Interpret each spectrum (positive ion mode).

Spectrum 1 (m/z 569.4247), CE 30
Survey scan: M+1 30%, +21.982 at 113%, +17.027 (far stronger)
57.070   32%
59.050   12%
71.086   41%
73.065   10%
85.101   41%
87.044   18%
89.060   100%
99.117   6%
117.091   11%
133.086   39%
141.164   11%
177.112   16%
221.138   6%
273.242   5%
Tentatively CCCCCCCCCCCOCCOCCOCCOCCOCCOCCOCCOCCOCCO or a related isomer (C29H60O10, [M+H]+). Likely class: Organooxygen compounds. Confidence 0.51. tR 13.8 min.
Assigned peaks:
  57.070 C4H9+
  59.050 C3H7O+
  71.086 C5H11+
  73.065 C4H9O+
  85.101 C6H13+
  87.044 C4H7O2+
  89.060 C4H9O2+
  99.117 C7H15+
  117.091 C6H13O2+
  141.164 C10H21+
  177.112 C8H17O4+
  221.138 C10H21O5+
  273.242 C16H33O3+
Candidates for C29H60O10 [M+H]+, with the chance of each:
  CCCCCCCCCCCOCCOCCOCCOCCOCCOCCOCCOCCOCCO 0.51
  other 0.49

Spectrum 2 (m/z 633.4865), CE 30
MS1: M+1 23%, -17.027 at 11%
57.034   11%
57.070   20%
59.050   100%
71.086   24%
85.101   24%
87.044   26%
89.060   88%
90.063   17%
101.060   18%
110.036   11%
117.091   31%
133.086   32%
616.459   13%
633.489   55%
Precursor loses NH3 to 616.459. Small ions: 117.091 C6H13O2+, 101.060 C5H9O2+, 89.060 C4H9O2+, 87.044 C4H7O2+, 85.101 C6H13+, 71.086 C5H11+, 59.050 C3H7O+, 57.070 C4H9+, 57.034 C3H5O+. tR 13.7 min.

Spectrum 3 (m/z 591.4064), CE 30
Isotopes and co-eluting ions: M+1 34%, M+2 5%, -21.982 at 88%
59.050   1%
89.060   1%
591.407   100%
Tentatively CCCCCCCCCCCOCCOCCOCCOCCOCCOCCOCCOCCOCCO or a related isomer (C29H60O10, [M+Na]+). Likely class: Organooxygen compounds. This ion alone may not settle the call. Confidence 0.57. tR 13.8 min.
Assigned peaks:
  59.050 C3H7O+
  89.060 C4H9O2+
  591.407 precursor

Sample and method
Instrument: Thermo Scientific Q Exactive Plus
